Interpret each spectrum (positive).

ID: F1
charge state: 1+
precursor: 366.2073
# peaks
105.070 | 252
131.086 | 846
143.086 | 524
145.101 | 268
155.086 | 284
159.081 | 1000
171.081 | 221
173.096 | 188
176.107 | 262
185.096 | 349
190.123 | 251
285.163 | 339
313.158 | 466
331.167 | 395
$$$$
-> Probably not a sample metabolite as such: calcium adduct ion, CaC17H32N3O3+. Confidence 0.59. RT 9.3 min.

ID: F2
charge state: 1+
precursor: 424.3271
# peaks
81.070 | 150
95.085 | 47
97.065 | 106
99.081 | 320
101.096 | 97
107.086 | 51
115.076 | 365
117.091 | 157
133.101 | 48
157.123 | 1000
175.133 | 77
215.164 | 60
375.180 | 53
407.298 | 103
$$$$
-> [M+NH4]+ of C21H42O7; a weak lead is C=CCOCC(C)OCC(C)OCC(C)OCC(C)OCC(C)OCC(C)O or something close to it. Confidence 0.50. RT 9.4 min.
Chance of each structure for C21H42O7 [M+NH4]+: C=CCOCC(C)OCC(C)OCC(C)OCC(C)OCC(C)OCC(C)O (0.41); something else (0.59)

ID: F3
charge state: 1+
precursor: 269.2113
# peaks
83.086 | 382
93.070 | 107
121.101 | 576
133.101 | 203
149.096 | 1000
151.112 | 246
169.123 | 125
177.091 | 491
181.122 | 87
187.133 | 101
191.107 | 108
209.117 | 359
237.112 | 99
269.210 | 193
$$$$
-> Ion formula C16H29O3+; adduct and structure open. This scan alone may not settle the call. Some main peaks are unassigned, so the spectrum may be mixed. RT 9.4 min.

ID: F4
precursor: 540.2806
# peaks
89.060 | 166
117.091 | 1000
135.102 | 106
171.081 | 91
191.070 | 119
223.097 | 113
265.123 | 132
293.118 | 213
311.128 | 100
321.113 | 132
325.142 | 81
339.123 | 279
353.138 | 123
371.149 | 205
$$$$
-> Ion formula probably C27H42NO10+. Confidence 0.54. RT 9.4 min.

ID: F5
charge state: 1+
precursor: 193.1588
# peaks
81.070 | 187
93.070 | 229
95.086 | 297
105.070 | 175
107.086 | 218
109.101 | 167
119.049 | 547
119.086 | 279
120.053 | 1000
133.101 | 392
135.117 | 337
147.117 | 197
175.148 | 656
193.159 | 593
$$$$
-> Precursor loses H2O to 175.148, C2H6O to 147.117. Ion formula C13H21O+; adduct and structure open. May be an in-source fragment. Confidence 1.00. RT 9.4 min.

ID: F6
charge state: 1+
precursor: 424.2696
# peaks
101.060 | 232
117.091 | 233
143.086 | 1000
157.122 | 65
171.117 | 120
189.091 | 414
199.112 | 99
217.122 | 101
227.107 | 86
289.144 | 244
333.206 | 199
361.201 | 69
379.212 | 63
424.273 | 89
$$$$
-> Precursor loses C3H9NO2 to 333.206. Ion C23H38NO6+, likely [M+NH4]+ of C23H34O6; structure open. Confidence 0.90. RT 9.4 min.

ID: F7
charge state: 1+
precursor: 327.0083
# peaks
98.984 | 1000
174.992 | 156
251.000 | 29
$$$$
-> Ion formula probably C9H19Cl3O4P+. Confidence 0.80. RT 9.5 min.
Chance of each structure for C9H18Cl3O4P [M+H]+: Tris(2-chloropropyl) phosphate, CC(Cl)COP(=O)(OCC(C)Cl)OCC(C)Cl (0.39); Tris(1-chloro-2-propyl)phosphate, CC(CCl)OP(=O)(OC(C)CCl)OC(C)CCl (0.17); bis(1-chloropropan-2-yl) 2-chloropropyl phosphate, CC(Cl)COP(=O)(OC(C)CCl)OC(C)CCl (0.06); 1-chloropropan-2-yl bis(2-chloropropyl) phosphate, CC(Cl)COP(=O)(OCC(C)Cl)OC(C)CCl (0.04); Tris(3-chloropropyl) phosphate, O=P(OCCCCl)(OCCCCl)OCCCCl (0.04); something else (0.30)

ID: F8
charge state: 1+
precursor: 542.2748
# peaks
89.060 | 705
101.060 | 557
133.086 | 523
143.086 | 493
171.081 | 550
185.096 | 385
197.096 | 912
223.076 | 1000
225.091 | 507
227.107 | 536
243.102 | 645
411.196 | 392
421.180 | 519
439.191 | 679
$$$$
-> Ion C30H40NO8+, likely [M+NH4]+ of C30H36O8; structure open. Confidence 0.88. RT 9.5 min.

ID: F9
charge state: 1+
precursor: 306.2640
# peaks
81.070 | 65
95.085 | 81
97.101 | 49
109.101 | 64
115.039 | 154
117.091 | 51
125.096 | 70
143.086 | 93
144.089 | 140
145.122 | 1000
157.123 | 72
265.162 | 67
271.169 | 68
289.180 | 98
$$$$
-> Ion formula probably C16H36NO4+. Confidence 0.67. RT 9.5 min.

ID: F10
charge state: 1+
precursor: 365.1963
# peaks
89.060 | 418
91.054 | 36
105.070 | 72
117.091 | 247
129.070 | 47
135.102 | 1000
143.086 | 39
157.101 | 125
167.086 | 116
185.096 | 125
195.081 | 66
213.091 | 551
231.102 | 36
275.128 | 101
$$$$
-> Peaks explained: 185.096 C13H13O+, 167.086 C13H11+, 157.101 C12H13+, 135.102 C6H15O3+, 117.091 C6H13O2+, 89.060 C4H9O2+. Ion C20H29O6+, likely [M+H]+ of C20H28O6; structure open. Confidence 0.86. RT 9.5 min.

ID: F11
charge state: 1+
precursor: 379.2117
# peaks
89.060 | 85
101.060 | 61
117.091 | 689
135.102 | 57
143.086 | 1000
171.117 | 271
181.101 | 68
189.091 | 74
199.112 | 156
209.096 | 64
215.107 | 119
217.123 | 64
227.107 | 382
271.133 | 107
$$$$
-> Main product ions: 171.117 C13H15+, 143.086 C11H11+, 117.091 C6H13O2+. Ion C21H31O6+, likely [M+H]+ of C21H30O6; structure open. Confidence 0.72. RT 9.5 min.

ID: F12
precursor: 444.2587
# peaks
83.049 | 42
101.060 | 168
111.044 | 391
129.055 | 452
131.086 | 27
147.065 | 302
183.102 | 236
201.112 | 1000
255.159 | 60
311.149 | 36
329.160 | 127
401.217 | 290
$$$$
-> Ion formula probably C20H39NNaO8+. This ion alone may not settle the call. Confidence 0.73. RT 9.6 min.

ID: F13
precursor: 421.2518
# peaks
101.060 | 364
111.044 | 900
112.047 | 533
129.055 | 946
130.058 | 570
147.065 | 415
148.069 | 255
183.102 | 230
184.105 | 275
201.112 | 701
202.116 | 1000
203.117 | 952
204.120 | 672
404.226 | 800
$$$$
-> Probably not a sample metabolite as such: magnesium adduct ion, MgC18H39NO8+. Confidence 0.69. RT 9.6 min.

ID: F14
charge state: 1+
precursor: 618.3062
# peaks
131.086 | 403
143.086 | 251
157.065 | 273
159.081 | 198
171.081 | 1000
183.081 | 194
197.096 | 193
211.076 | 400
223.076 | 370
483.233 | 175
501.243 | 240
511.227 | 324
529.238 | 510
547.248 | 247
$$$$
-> Ion C36H44NO8+, likely [M+NH4]+ of C36H40O8; structure open. Confidence 0.80. RT 9.7 min.

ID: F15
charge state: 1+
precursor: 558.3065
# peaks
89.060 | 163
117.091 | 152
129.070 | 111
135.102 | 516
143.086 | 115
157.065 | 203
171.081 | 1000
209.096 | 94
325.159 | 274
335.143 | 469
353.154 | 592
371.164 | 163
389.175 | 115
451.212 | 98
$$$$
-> Small ions: 135.102 C6H15O3+, 117.091 C6H13O2+, 89.060 C4H9O2+. No formula scored well. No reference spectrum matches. RT 9.7 min.

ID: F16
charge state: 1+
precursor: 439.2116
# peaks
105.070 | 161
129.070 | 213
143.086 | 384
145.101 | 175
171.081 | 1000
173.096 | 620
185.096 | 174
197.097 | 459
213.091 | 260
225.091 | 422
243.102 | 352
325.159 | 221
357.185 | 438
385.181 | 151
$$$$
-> Precursor loses 3 H2O to 385.181. Assigned ions: 197.097 C14H13O+, 173.096 C12H13O+, 171.081 C12H11O+. Ion C26H31O6+, likely [M+H]+ of C26H30O6; structure open. Confidence 0.85. RT 9.7 min.

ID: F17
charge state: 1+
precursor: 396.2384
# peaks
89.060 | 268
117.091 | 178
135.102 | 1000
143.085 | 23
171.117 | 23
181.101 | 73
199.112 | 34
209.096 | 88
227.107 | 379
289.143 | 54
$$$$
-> Fragments: 209.096 C15H13O+, 181.101 C14H13+, 135.102 C6H15O3+, 117.091 C6H13O2+. Ion C21H34NO6+, likely [M+NH4]+ of C21H30O6; structure open. Confidence 0.83. RT 9.7 min.

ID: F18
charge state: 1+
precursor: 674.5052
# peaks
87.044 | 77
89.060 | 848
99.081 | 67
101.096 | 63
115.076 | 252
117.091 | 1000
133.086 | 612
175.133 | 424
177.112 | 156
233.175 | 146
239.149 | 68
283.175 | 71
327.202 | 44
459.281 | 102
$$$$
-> Main product ions: 177.112 C8H17O4+, 175.133 C9H19O3+, 133.086 C6H13O3+, 117.091 C6H13O2+, 115.076 C6H11O2+, 89.060 C4H9O2+. Likely PPG (11), CC(O)COC(C)COC(C)COC(C)COC(C)COC(C)COC(C)COC(C)COC(C)COC(C)COC(C)CO or a close isomer (C33H68O12, [M+NH4]+). Likely class: Organooxygen compounds. Confidence 0.73. RT 9.8 min.
Chance of each structure for C33H68O12 [M+NH4]+: PPG (11), CC(O)COC(C)COC(C)COC(C)COC(C)COC(C)COC(C)COC(C)COC(C)COC(C)COC(C)CO (0.49); something else (0.51)

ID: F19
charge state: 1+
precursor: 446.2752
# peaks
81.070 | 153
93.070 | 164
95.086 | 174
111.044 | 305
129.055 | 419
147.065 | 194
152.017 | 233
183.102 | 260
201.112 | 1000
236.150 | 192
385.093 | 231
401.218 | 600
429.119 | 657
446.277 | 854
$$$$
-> Precursor loses C2H7N to 401.218. Peaks explained: 401.218 C20H33O8+, 201.112 C10H17O4+, 129.055 C6H9O3+. Ion C22H40NO8+, likely [M+NH4]+ of C22H36O8; structure open. Confidence 0.86. RT 9.8 min.

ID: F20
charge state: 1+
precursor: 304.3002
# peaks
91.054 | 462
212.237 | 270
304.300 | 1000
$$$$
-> Benzododecinium, CCCCCCCCCCCC[N+](C)(C)Cc1ccccc1 or a close isomer (C21H38N, [M]+). Likely class: Benzene and substituted derivatives. Confidence 0.97. RT 9.8 min.
Chance of each structure for C21H38N [M]+: Benzododecinium, CCCCCCCCCCCC[N+](C)(C)Cc1ccccc1 (0.97); something else (0.03)

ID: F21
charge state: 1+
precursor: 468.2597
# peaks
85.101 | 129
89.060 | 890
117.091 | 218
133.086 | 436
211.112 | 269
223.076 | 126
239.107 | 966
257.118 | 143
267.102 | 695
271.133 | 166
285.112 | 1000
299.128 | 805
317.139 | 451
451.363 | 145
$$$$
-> Ion C24H38NO8+, likely [M+NH4]+ of C24H34O8; structure open. Confidence 0.97. RT 9.8 min.

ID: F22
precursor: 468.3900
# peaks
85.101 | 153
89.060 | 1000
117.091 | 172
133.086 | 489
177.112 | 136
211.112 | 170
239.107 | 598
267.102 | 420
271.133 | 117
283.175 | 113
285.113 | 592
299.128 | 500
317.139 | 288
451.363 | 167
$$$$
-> Precursor loses NH3 to 451.363. [M+NH4]+ of C24H50O7; a weak lead is Hexaethylene glycol monododecyl ether, CCCCCCCCCCCCOCCOCCOCCOCCOCCOCCO or something close to it. RT 9.8 min.

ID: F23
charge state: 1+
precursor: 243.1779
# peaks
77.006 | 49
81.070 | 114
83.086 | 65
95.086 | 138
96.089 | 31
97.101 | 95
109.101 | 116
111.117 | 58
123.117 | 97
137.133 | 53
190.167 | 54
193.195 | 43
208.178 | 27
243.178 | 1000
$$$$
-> Ion C14H27OS+, likely [M+H]+ of C14H26OS; structure open. Confidence 0.77. RT 9.9 min.

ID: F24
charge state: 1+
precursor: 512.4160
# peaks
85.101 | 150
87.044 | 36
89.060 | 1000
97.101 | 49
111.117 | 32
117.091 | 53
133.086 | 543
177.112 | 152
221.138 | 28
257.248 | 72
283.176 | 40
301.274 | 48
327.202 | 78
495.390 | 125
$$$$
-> Precursor loses NH3 to 495.390. Likely Dodecylheptaglycol, CCCCCCCCCCCCOCCOCCOCCOCCOCCOCCOCCO or a close isomer (C26H54O8, [M+NH4]+). Confidence 0.70. RT 9.9 min.
Chance of each structure for C26H54O8 [M+NH4]+: Dodecylheptaglycol, CCCCCCCCCCCCOCCOCCOCCOCCOCCOCCOCCO (0.70); something else (0.30)

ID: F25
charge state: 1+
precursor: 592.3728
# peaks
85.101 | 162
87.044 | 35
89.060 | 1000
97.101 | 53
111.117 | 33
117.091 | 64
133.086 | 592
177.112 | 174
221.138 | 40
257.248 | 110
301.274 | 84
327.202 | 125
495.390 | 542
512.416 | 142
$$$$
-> Precursor loses SO3 to 512.416. Peaks explained: 133.086 C6H13O3+, 89.060 C4H9O2+. [M+NH4]+ of C26H54O11S; a weak lead is CCCCCCCCCCCCOCCOCCOCCOCCOCCOCCOCCOS(=O)(=O)O or something close to it. Confidence 0.57. RT 9.9 min.
Chance of each structure for C26H54O11S [M+NH4]+: CCCCCCCCCCCCOCCOCCOCCOCCOCCOCCOCCOS(=O)(=O)O (0.57); something else (0.43)

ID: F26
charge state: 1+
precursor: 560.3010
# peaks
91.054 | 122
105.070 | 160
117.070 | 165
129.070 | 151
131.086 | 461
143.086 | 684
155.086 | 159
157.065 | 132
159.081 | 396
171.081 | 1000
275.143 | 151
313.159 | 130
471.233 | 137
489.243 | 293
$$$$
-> Assigned ions: 489.243 C34H33O3+, 171.081 C12H11O+, 159.081 C11H11O+, 143.086 C11H11+, 131.086 C10H11+, 117.070 C9H9+. Ion C34H42NO6+, likely [M+NH4]+ of C34H38O6; structure open. Confidence 0.82. RT 9.9 min.

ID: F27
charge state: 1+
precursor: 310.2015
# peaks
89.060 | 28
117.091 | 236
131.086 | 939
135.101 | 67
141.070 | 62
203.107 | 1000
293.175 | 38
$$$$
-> Ion C17H28NO4+, likely [M+NH4]+ of C17H24O4; structure open. Confidence 0.99. RT 9.9 min.

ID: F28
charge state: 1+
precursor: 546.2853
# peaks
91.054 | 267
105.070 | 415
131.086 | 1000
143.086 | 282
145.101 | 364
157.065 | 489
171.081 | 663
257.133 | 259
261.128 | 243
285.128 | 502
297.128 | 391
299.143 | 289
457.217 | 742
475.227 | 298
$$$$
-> Ion C33H40NO6+, likely [M+NH4]+ of C33H36O6; structure open. Confidence 0.87. RT 10.0 min.

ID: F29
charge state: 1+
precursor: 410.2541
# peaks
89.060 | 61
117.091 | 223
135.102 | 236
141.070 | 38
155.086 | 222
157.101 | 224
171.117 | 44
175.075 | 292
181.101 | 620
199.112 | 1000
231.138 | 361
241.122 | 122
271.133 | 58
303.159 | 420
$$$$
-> Fragment formulas: 231.138 C15H19O2+, 199.112 C14H15O+, 181.101 C14H13+, 175.075 C11H11O2+, 157.101 C12H13+, 135.102 C6H15O3+. Ion C22H36NO6+, likely [M+NH4]+ of C22H32O6; structure open. Confidence 0.89. RT 10.0 min.

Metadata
Source given for the study: environmental samples
Acquired on: Q Exactive
Study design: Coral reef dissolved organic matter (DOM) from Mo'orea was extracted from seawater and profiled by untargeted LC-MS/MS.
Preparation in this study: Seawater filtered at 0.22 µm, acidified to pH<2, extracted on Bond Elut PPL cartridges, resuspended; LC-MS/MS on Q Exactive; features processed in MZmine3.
Setting: coral reef, Mo'orea
Material: seawater DOM (PPL extract)
Method: Q Exactive LC-MS/MS, PPL extract
Data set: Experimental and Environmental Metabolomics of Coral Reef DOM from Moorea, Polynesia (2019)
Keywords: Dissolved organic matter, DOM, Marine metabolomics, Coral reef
